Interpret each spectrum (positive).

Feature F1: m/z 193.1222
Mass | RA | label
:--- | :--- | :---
93.0699 | 14 | C7H9+
105.0699 | 26 | C8H9+
107.0855 | 29 | C8H11+
119.0855 | 21 | C9H11+
133.1012 | 31 | C10H13+
135.0440 | 18 | C8H7O2+
135.0801 | 15 | C9H11O+
147.1167 | 24 | C11H15+
175.1118 | 15 | C12H15O+
193.1222 | 100 | C12H17O2+ (precursor)
Result: C12H17O2+; most likely C12H16O2 as [M+H]+. No structure assigned. (p = 0.85). RT = 291 s.
Candidates, with the chance of each: Jasmonic acid, CCC=CCC1C(=O)CCC1CC(=O)O as [M+H-H2O]+, p=0.17; 3,8-dimethyl-1,4,5,7,8,8a-hexahydroazulene-2,6-dione, CC1=C2CCC(=O)CC(C)C2CC1=O as [M+H]+, p=0.05; 1,2-dimethyltricyclo[4.4.0.02,8]decane-4,10-dione, CC12CC(=O)CC3CC1CC(=O)C32C as [M+H]+, p=0.05; tricyclo[4.3.3.01,6]dodecane-8,11-dione, O=C1CC23CCCCC2(C1)CC(=O)C3 as [M+H]+, p=0.04; CC12CCCCC13CC(=O)C=C3CO2 as [M+H]+, p=0.03; none of these, p=0.66

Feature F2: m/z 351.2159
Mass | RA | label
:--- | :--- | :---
67.0545 | 46 | C5H7+
71.0857 | 37 | C5H11+
81.0700 | 47 | C6H9+
93.0698 | 54 | C7H9+
95.0858 | 37 | C7H11+
99.0803 | 40 | C6H11O+
107.0855 | 51 | C8H11+
109.1013 | 43 | C8H13+
125.0963 | 41 | C8H13O+
351.2154 | 100 | C20H31O5+ (precursor)
Result: Ion formula probably C20H31O5+. A better scan would help confirm this. (p = 0.72). RT = 305 s

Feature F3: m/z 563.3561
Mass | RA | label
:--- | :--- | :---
59.0496 | 15 | C3H7O+
81.0702 | 8 | C6H9+
107.0858 | 14 | C8H11+
109.0648 | 8 | C7H9O+
125.0963 | 25 | C8H13O+
133.1010 | 8 | C10H13+
167.1062 | 7 | C10H15O2+
421.2549 | 7 | 
447.2698 | 22 | 
563.3588 | 100 | C32H51O8+ (precursor)
Result: Ion formula probably C32H51O8+. A better scan would help confirm this. (p = 0.70). RT = 300 s

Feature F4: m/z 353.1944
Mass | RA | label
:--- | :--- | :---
67.0544 | 6 | C5H7+
81.0699 | 8 | C6H9+
93.0698 | 7 | C7H9+
95.0854 | 10 | C7H11+
107.0853 | 7 | C8H11+
109.1010 | 6 | C8H13+
123.0803 | 7 | C8H11O+
133.1010 | 5 | C10H13+
209.1168 | 6 | C12H17O3+
353.1928 | 100 | C17H30NaO6+ (precursor)
Result: Ion formula probably C17H30NaO6+. Another ion of the same compound would help confirm this. (p = 0.68). RT = 301 s

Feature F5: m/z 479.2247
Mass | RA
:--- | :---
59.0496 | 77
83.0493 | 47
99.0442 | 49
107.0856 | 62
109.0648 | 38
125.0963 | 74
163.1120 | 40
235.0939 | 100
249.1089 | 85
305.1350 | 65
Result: Formula candidates: C23H36NaO9+, score 0.29. Low-mass fragments fit 163.1120 C11H15O+, 125.0963 C8H13O+, 109.0648 C7H9O+, 107.0856 C8H11+, 99.0442 C5H7O2+, 83.0493 C5H7O+, 59.0496 C3H7O+. RT = 284 s

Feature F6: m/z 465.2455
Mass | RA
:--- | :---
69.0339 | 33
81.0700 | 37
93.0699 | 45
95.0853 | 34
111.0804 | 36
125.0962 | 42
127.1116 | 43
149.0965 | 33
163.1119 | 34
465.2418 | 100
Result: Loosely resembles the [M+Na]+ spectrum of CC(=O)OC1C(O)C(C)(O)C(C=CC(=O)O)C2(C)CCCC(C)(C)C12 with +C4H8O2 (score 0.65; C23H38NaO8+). Formula candidates: C23H38NaO8+, score 0.11. Low-mass fragments fit 163.1119 C11H15O+, 149.0965 C10H13O+, 127.1116 C8H15O+, 125.0962 C8H13O+, 111.0804 C7H11O+, 95.0853 C7H11+, 93.0699 C7H9+, 81.0700 C6H9+, 69.0339 C4H5O+. RT = 303 s

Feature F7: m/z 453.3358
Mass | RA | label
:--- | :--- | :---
81.0699 | 17 | C6H9+
95.0855 | 26 | C7H11+
105.0697 | 17 | C8H9+
107.0856 | 25 | C8H11+
109.1010 | 26 | C8H13+
121.1012 | 17 | C9H13+
125.0962 | 17 | C8H13O+
163.1118 | 16 | C11H15O+
435.3277 | 29 | 
453.3364 | 100 | C30H45O3+ (precursor)
Result: Ion formula C30H45O3+; adduct and structure open. (p = 1.00). RT = 296 s

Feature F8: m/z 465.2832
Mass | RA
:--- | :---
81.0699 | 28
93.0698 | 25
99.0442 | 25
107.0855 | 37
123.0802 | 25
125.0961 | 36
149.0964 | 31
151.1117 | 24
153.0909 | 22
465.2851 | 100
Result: Formula candidates: C26H41O7+, score 0.53. Under C26H41O7+: assigned ions: 153.0909 C9H13O2+, 151.1117 C10H15O+, 149.0964 C10H13O+, 125.0961 C8H13O+, 123.0802 C8H11O+, 107.0855 C8H11+, 99.0442 C5H7O2+, 93.0698 C7H9+, 81.0699 C6H9+. RT = 302 s

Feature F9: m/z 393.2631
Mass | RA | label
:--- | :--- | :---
71.0495 | 64 | C4H7O+
93.0699 | 62 | C7H9+
99.0441 | 68 | C5H7O2+
107.0855 | 78 | C8H11+
109.0649 | 74 | C7H9O+
125.0961 | 100 | C8H13O+
127.1117 | 63 | C8H15O+
163.1112 | 85 | C11H15O+
205.1217 | 79 | C13H17O2+
223.1321 | 73 | C13H19O3+
Result: Ion formula C23H37O5+; adduct and structure open. A better scan would help confirm this. (p = 0.96). RT = 288 s

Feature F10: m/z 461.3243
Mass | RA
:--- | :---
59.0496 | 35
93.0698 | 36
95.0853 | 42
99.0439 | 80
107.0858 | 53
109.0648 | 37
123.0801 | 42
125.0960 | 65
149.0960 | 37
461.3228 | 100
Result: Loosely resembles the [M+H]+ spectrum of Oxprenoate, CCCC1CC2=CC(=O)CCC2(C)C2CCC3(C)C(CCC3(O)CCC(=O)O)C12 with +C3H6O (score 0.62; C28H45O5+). Formula candidates: C28H45O5+, score 0.50. Under C28H45O5+: fragments: 149.0960 C10H13O+, 125.0960 C8H13O+, 123.0801 C8H11O+, 109.0648 C7H9O+, 107.0858 C8H11+, 99.0439 C5H7O2+, 95.0853 C7H11+, 93.0698 C7H9+, 59.0496 C3H7O+. RT = 289 s

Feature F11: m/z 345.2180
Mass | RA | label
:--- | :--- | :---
146.0601 | 21 | C9H8NO+
147.0551 | 27 | C8H7N2O+
172.0397 | 6 | C10H6NO2+
205.0603 | 7 | C10H9N2O3+
206.0684 | 10 | C10H10N2O3+•
219.0764 | 12 | C11H11N2O3+
284.2008 | 28 | C19H26NO+
285.1957 | 100 | C18H25N2O+
286.1996 | 9 | 
345.2159 | 78 | C20H29N2O3+ (precursor)
Result: C20H29N2O3+; most likely C20H28N2O3 as [M+H]+. No structure assigned. (p = 0.84). RT = 304 s

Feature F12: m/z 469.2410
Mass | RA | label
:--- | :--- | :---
81.0699 | 11 | C6H9+
95.0853 | 9 | C7H11+
97.1010 | 10 | C7H13+
107.0855 | 17 | C8H11+
125.0963 | 19 | C8H13O+
133.1007 | 13 | C10H13+
149.0959 | 9 | C10H13O+
163.1113 | 12 | C11H15O+
189.1113 | 9 | C9H17O4+
469.2390 | 100 | C22H38NaO9+ (precursor)
Result: Ion formula probably C22H38NaO9+. (p = 0.65). RT = 294 s

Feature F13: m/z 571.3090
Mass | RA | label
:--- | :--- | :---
93.0699 | 29 | C7H9+
97.0647 | 69 | C6H9O+
97.1012 | 79 | C7H13+
107.0853 | 42 | C8H11+
111.0804 | 32 | C7H11O+
125.0960 | 100 | C8H13O+
139.0752 | 64 | C8H11O2+
189.1120 | 66 | C9H17O4+
227.1272 | 53 | C12H19O4+
415.2324 | 63 | C21H35O8+
Result: Ion formula probably C29H47O11+. A better scan would help confirm this. (p = 0.78). RT = 298 s

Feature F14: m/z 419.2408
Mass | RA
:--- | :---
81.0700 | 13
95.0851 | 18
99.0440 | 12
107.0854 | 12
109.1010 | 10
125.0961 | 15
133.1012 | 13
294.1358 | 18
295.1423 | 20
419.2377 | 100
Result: Low-mass fragments fit 133.1012 C10H13+, 125.0961 C8H13O+, 109.1010 C8H13+, 107.0854 C8H11+, 99.0440 C5H7O2+, 95.0851 C7H11+, 81.0700 C6H9+. RT = 299 s

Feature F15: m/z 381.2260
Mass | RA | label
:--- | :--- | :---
81.0700 | 29 | C6H9+
93.0698 | 29 | C7H9+
95.0854 | 34 | C7H11+
99.0440 | 24 | C5H7O2+
107.0855 | 27 | C8H11+
123.0802 | 27 | C8H11O+
125.0962 | 33 | C8H13O+
127.1115 | 26 | C8H15O+
145.1010 | 26 | C11H13+
381.2278 | 100 | C21H33O6+ (precursor)
Result: Ion formula probably C21H33O6+. (p = 0.64). RT = 282 s

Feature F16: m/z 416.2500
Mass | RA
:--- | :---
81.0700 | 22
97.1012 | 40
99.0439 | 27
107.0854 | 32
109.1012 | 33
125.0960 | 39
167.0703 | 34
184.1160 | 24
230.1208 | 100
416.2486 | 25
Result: Low-mass fragments fit 125.0960 C8H13O+, 109.1012 C8H13+, 107.0854 C8H11+, 99.0439 C5H7O2+, 97.1012 C7H13+, 81.0700 C6H9+. RT = 284 s

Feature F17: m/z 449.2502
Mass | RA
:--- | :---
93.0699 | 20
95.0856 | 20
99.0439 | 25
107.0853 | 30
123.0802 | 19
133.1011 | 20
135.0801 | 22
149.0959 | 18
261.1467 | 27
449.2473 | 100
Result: Formula candidates: C23H38NaO7+, score 0.26. Low-mass fragments fit 149.0959 C10H13O+, 135.0801 C9H11O+, 133.1011 C10H13+, 123.0802 C8H11O+, 107.0853 C8H11+, 99.0439 C5H7O2+, 95.0856 C7H11+, 93.0699 C7H9+. RT = 296 s

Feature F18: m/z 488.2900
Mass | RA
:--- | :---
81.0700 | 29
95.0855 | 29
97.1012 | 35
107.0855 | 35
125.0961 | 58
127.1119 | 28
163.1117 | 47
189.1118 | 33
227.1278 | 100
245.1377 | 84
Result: Low-mass fragments fit 163.1117 C11H15O+, 127.1119 C8H15O+, 125.0961 C8H13O+, 107.0855 C8H11+, 97.1012 C7H13+, 95.0855 C7H11+, 81.0700 C6H9+. RT = 299 s

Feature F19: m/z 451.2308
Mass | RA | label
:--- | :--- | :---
71.0494 | 13 | C4H7O+
81.0700 | 12 | C6H9+
95.0856 | 19 | C7H11+
99.0440 | 13 | C5H7O2+
107.0854 | 15 | C8H11+
119.0856 | 14 | C9H11+
123.0803 | 20 | C8H11O+
125.0962 | 16 | C8H13O+
137.0598 | 15 | C8H9O2+
451.2296 | 100 | C22H36NaO8+ (precursor)
Result: Ion formula probably C22H36NaO8+. Another ion of the same compound would help confirm this. (p = 0.90). RT = 286 s

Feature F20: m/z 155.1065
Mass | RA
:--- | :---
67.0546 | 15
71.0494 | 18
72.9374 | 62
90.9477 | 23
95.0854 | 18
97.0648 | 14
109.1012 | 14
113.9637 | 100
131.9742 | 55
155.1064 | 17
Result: C9H15O2+; most likely C9H14O2 as [M+H]+. No structure assigned. Some main peaks are unassigned, so the spectrum may be mixed. RT = 287 s

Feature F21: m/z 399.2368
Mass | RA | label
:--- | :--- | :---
67.0546 | 72 | C5H7+
81.0701 | 32 | C6H9+
83.0856 | 28 | C6H11+
95.0855 | 26 | C7H11+
97.1012 | 64 | C7H13+
107.0855 | 34 | C8H11+
109.1012 | 100 | C8H13+
125.0961 | 74 | C8H13O+
189.1122 | 44 | C9H17O4+
399.2398 | 55 | C21H35O7+ (precursor)
Result: C21H35O7+; most likely C21H34O7 as [M+H]+. No structure assigned. A better scan would help confirm this. (p = 0.78). RT = 291 s

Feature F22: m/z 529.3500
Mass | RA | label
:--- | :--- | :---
59.0495 | 9 | C3H7O+
97.1012 | 7 | C7H13+
99.0440 | 9 | C5H7O2+
107.0856 | 15 | C8H11+
109.1013 | 9 | C8H13+
121.1012 | 7 | C9H13+
123.0805 | 9 | C8H11O+
125.0961 | 21 | C8H13O+
133.1010 | 4 | C10H13+
529.3500 | 100 | C30H50NaO6+ (precursor)
Result: Ion formula probably C30H50NaO6+. Another ion of the same compound would help confirm this. (p = 0.85). RT = 295 s

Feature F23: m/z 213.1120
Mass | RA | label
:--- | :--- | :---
55.0548 | 14 | C4H7+
83.0856 | 60 | C6H11+
93.0699 | 16 | C7H9+
95.0856 | 17 | C7H11+
111.0804 | 28 | C7H11O+
157.0861 | 18 | C8H13O3+
157.1002 | 21 | 
171.1167 | 21 | 
175.0964 | 39 | C8H15O4+
213.1120 | 100 | C11H17O4+ (precursor)
Result: C11H17O4+; most likely C11H16O4 as [M+H]+. No structure assigned. (p = 0.74). RT = 291 s.
Candidates, with the chance of each: 8-oxo-8-prop-2-ynoxyoctanoic acid, C#CCOC(=O)CCCCCCC(=O)O as [M+H]+, p=0.29; 8-(oxiran-2-ylmethoxy)-8-oxooctanoic acid, O=C(O)CCCCCCC(=O)OCC1CO1 as [M+H-H2O]+, p=0.07; none of these, p=0.64

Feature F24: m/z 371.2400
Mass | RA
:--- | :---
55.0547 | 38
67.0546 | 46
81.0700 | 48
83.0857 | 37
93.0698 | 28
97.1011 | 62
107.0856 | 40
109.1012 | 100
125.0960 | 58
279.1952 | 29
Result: Formula candidates: C18H36NaO6+, score 0.13. Low-mass fragments fit 125.0960 C8H13O+, 109.1012 C8H13+, 107.0856 C8H11+, 97.1011 C7H13+, 93.0698 C7H9+, 83.0857 C6H11+, 81.0700 C6H9+, 67.0546 C5H7+, 55.0547 C4H7+. RT = 282 s

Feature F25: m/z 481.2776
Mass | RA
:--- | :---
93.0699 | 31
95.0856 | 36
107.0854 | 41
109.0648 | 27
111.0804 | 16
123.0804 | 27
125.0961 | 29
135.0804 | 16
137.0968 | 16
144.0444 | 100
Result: Low-mass fragments fit 135.0804 C9H11O+, 125.0961 C8H13O+, 123.0804 C8H11O+, 111.0804 C7H11O+, 109.0648 C7H9O+, 107.0854 C8H11+, 95.0856 C7H11+, 93.0699 C7H9+. RT = 287 s

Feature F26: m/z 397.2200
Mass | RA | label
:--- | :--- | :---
67.0544 | 9 | C5H7+
81.0700 | 11 | C6H9+
93.0698 | 10 | C7H9+
95.0854 | 12 | C7H11+
97.1009 | 8 | C7H13+
107.0853 | 10 | C8H11+
109.1010 | 9 | C8H13+
125.0960 | 16 | C8H13O+
209.1165 | 9 | C12H17O3+
397.2185 | 100 | C19H34NaO7+ (precursor)
Result: Ion formula probably C19H34NaO7+. (p = 0.52). RT = 291 s

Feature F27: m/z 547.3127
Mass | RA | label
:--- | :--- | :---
83.0855 | 44 | C6H11+
97.1011 | 46 | C7H13+
107.0853 | 35 | C8H11+
111.0803 | 37 | C7H11O+
125.0961 | 100 | C8H13O+
143.0702 | 32 | C7H11O3+
175.0967 | 42 | C8H15O4+
189.1117 | 69 | C9H17O4+
213.1124 | 34 | C11H17O4+
227.1276 | 58 | C12H19O4+
Result: Ion formula probably C27H47O11+. RT = 305 s

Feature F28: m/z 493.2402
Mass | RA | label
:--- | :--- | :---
95.0854 | 6 | C7H11+
97.1011 | 7 | C7H13+
107.0856 | 7 | C8H11+
125.0961 | 13 | C8H13O+
163.1118 | 7 | C11H15O+
189.1124 | 7 | C9H17O4+
249.1095 | 75 | C12H18NaO4+
267.1204 | 6 | C12H20NaO5+
305.1354 | 34 | C15H22NaO5+
493.2385 | 100 | C24H38NaO9+ (precursor)
Result: C24H38NaO9+; most likely C24H38O9 as [M+Na]+. No structure assigned. (p = 0.85). RT = 299 s

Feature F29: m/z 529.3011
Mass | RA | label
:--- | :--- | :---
55.0547 | 35 | C4H7+
69.0702 | 42 | C5H9+
83.0856 | 100 | C6H11+
97.1012 | 57 | C7H13+
111.0803 | 56 | C7H11O+
125.0960 | 75 | C8H13O+
129.0910 | 32 | C7H13O2+
143.0703 | 33 | C7H11O3+
175.0965 | 68 | C8H15O4+
189.1120 | 51 | C9H17O4+
Result: Ion formula probably C27H45O10+. Another ion of the same compound would help confirm this. (p = 0.73). RT = 304 s

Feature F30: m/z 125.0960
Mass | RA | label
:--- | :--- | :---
55.0547 | 40 | C4H7+
69.0338 | 40 | C4H5O+
79.0544 | 32 | C6H7+
81.0701 | 27 | C6H9+
83.0493 | 36 | C5H7O+
84.9598 | 93 | 
97.0648 | 24 | C6H9O+
102.9702 | 23 | 
107.0856 | 48 | C8H11+
125.0963 | 100 | C8H13O+ (precursor)
Result: C8H13O+; most likely C8H12O as [M+H]+. No structure assigned. (p = 0.76). RT = 289 s.
Candidates for C8H12O [M+H]+, with the chance of each: 3,6-dimethylcyclohex-3-en-1-one, CC1=CCC(C)C(=O)C1, p=0.04; 4,5-dimethylcyclohex-3-en-1-one, CC1=CCC(=O)CC1C, p=0.04; 3,5-Dimethyl-2-cyclohexen-1-one, CC1=CC(=O)CC(C)C1, p=0.03; none of these, p=0.89

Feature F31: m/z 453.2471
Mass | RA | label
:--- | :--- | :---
81.0700 | 47 | C6H9+
93.0698 | 53 | C7H9+
95.0856 | 49 | C7H11+
107.0854 | 66 | C8H11+
109.1011 | 65 | C8H13+
125.0959 | 100 | C8H13O+
133.1011 | 50 | C10H13+
135.0802 | 54 | C9H11O+
163.1118 | 93 | C11H15O+
227.1280 | 88 | C12H19O4+
Result: Ion formula C24H37O8+; adduct and structure open. A better scan would help confirm this. (p = 0.93). RT = 285 s

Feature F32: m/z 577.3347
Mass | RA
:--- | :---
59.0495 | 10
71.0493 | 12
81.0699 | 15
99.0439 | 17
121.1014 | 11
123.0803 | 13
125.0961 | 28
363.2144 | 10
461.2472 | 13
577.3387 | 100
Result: Formula candidates: C30H50NaO9+, score 0.13. Low-mass fragments fit 125.0961 C8H13O+, 123.0803 C8H11O+, 121.1014 C9H13+, 99.0439 C5H7O2+, 81.0699 C6H9+, 71.0493 C4H7O+, 59.0495 C3H7O+. RT = 287 s

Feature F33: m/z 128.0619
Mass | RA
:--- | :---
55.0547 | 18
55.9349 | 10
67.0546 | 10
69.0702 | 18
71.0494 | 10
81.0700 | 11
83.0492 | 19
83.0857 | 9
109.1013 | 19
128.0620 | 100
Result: Low-mass fragments fit 67.0546 C5H7+. RT = 284 s

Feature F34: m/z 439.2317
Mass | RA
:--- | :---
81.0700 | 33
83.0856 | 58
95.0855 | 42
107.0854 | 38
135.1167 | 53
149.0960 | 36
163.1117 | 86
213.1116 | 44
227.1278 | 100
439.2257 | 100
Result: Formula candidates: C23H35O8+, score 0.84. Under C23H35O8+: assigned ions: 227.1278 C12H19O4+, 213.1116 C11H17O4+, 163.1117 C11H15O+, 149.0960 C10H13O+, 135.1167 C10H15+, 107.0854 C8H11+, 95.0855 C7H11+, 83.0856 C6H11+, 81.0700 C6H9+. RT = 290 s

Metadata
Organism or sample type: Homo sapiens
Mass spectrometer: Q Exactive
This injection: material: stool; extract: ethanol-water (9:1); method: C18 reverse phase, positive mode, Q Exactive; time: visit 1; treatment: sleep restriction/sleep loss
Study: ONR Primary - Stool
Tags: metabolomics, GNPS, Humans, Sleep
